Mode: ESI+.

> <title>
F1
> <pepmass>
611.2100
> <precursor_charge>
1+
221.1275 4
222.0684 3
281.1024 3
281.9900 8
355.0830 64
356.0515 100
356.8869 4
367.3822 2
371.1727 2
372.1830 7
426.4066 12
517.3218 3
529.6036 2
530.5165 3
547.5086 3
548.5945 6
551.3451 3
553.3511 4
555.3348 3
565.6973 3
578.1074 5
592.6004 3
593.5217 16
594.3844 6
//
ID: Reads as siloxane background ion. A better scan would help confirm this. Confidence 0.93. Eluted at 29.2 min.

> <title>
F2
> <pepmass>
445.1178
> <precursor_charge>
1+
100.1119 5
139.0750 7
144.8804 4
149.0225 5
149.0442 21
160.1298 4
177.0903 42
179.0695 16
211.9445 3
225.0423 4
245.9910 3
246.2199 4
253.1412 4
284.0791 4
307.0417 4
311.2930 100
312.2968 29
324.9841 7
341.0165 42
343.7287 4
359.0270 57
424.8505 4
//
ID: Reads as siloxane background ion. Confidence 0.95. Eluted at 25.0 min.

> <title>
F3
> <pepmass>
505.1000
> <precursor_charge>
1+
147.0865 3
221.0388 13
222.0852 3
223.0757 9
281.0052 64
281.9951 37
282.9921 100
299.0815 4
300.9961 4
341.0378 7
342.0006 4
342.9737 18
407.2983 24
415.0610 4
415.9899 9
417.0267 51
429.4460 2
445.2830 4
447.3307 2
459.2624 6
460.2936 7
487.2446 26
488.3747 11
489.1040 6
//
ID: Reads as siloxane background ion. A better scan would help confirm this. Confidence 0.93. Eluted at 29.3 min.

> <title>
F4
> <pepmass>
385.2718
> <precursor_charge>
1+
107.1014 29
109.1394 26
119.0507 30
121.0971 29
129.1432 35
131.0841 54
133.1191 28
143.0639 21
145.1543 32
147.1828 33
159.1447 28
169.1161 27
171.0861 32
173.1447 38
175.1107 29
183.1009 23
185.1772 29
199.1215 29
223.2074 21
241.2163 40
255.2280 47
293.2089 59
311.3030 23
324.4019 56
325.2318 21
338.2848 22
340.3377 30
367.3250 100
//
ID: The ion is C25H37O3+. A better scan would help confirm this. Much of the strong signal is not assigned to this ion. Eluted at 29.5 min.

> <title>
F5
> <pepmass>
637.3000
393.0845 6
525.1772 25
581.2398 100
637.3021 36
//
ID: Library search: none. Formula candidates: C29H49O15+, score 0.38; C33H49O10S+, score 0.08; C27H50NaO15+, score 0.08. Mass differences fit C4H8 to 581.2398. Eluted at 30.8 min.

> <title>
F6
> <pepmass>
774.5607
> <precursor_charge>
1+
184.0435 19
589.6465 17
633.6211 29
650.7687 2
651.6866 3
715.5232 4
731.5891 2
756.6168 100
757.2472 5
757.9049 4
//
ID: Best ion formula, uncertain: C42H81NO9P+. Much of the strong signal is not assigned to this ion. Eluted at 31.6 min.

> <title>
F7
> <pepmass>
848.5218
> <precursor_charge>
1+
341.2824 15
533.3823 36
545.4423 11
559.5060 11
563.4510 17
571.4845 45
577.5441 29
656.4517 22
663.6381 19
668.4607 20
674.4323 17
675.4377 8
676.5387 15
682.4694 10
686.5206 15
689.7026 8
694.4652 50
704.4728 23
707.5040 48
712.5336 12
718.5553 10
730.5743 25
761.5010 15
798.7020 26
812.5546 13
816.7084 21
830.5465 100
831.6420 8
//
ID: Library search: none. Formula: undetermined. Mass differences fit C2H8NO4P to 707.5040, C6H12O6 to 668.4607. Eluted at 25.7 min.

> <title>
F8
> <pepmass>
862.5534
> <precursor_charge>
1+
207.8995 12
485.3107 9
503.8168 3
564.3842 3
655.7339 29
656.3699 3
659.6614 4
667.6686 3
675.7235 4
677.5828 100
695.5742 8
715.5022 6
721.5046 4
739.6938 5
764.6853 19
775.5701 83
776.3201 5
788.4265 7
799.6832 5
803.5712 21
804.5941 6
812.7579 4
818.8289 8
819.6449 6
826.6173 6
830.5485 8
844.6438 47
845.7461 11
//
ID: The ion is C46H82NNaO10P+. A better scan would help confirm this. Eluted at 31.9 min.

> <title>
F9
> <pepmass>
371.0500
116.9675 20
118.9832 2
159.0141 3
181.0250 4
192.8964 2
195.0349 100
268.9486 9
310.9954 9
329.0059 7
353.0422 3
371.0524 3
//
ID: Reads as metal adduct ion. A better scan would help confirm this. Confidence 0.69. Eluted at 24.8 min.

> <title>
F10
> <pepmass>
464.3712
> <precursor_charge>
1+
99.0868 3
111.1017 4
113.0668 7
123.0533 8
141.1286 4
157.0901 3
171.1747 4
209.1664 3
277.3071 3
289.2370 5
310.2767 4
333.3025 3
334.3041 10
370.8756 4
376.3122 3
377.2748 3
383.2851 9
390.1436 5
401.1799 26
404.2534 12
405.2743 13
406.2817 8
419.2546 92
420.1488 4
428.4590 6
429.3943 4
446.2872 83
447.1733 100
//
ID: Best ion formula, uncertain: C28H50NO4+. A better scan would help confirm this. Much of the strong signal is not assigned to this ion. Eluted at 27.9 min.

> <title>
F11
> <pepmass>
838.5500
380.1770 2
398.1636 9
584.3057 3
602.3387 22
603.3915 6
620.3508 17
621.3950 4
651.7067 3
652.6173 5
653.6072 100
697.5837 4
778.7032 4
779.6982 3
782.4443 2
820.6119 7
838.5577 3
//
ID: Best ion formula, uncertain: C46H79NO10P+. What was isolated is the M+2 isotope of that ion. Confidence 0.53. Eluted at 29.8 min.

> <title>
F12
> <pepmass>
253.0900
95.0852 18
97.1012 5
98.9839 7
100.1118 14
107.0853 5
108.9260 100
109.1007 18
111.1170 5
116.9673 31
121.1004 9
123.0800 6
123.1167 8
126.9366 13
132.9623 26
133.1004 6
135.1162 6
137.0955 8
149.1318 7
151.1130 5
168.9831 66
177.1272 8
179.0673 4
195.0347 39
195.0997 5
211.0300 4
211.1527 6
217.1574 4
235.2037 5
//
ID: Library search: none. Formula: undetermined. Small ions: 149.1318 C11H17+, 137.0955 C9H13O+, 135.1162 C10H15+, 133.1004 C10H13+, 123.1167 C9H15+, 123.0800 C8H11O+, 121.1004 C9H13+, 109.1007 C8H13+, 97.1012 C7H13+, 95.0852 C7H11+. Eluted at 29.5 min.

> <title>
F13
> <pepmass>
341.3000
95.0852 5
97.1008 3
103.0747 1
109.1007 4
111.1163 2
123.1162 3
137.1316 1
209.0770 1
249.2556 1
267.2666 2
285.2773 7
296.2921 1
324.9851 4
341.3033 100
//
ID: Best ion formula, uncertain: C21H41O3+. Confidence 0.80. Eluted at 26.8 min.
Peak assignments: 95.0852: C7H11+; 97.1008: C7H13+; 103.0747: C5H11O2+; 109.1007: C8H13+; 111.1163: C8H15+; 123.1162: C9H15+; 137.1316: C10H17+; 249.2556: C18H33+ (C3H8O3 lost); 267.2666: C18H35O+ (C3H6O2 lost); 285.2773: C18H37O2+ (C3H4O lost); 341.3033: precursor

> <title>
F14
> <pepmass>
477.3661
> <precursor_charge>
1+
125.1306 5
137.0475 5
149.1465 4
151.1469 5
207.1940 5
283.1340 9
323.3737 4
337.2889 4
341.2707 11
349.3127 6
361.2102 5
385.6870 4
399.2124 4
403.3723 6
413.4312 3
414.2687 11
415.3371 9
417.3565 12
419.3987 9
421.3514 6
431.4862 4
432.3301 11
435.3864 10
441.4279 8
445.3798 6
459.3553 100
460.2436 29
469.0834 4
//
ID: Best ion formula, uncertain: C28H49N2O4+. Confidence 0.54. Eluted at 31.6 min.
Peak assignments: 151.1469: C11H19+; 341.2707: C23H35NO+•; 417.3565: C27H47NO2+•; 459.3553: C28H47N2O3+ (H2O lost)

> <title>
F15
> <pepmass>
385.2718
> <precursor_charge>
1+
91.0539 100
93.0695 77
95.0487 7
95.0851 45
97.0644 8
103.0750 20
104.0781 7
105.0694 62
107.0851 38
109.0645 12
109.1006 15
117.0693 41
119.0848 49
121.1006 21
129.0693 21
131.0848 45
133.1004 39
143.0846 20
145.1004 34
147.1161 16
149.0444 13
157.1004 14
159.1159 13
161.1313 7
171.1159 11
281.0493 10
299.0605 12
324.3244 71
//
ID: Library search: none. Formula: undetermined. Small ions: 171.1159 C13H15+, 161.1313 C12H17+, 159.1159 C12H15+, 157.1004 C12H13+, 147.1161 C11H15+, 145.1004 C11H13+, 143.0846 C11H11+, 133.1004 C10H13+, 131.0848 C10H11+, 129.0693 C10H9+, 121.1006 C9H13+, 119.0848 C9H11+, 117.0693 C9H9+, 109.1006 C8H13+, 109.0645 C7H9O+, 107.0851 C8H11+, 105.0694 C8H9+, 103.0750 C5H11O2+, 97.0644 C6H9O+, 95.0851 C7H11+, 95.0487 C6H7O+, 93.0695 C7H9+, 91.0539 C7H7+. Eluted at 28.3 min.

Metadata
Sample origin: Mus musculus
MS platform: LTQ Orbitrap Velos
Preparation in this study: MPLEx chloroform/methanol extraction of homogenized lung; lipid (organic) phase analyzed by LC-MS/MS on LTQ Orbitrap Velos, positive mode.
Sample: method: lipidomics LC-MS/MS positive mode, LTQ Orbitrap Velos; time: 7 days; material: lung
Dataset: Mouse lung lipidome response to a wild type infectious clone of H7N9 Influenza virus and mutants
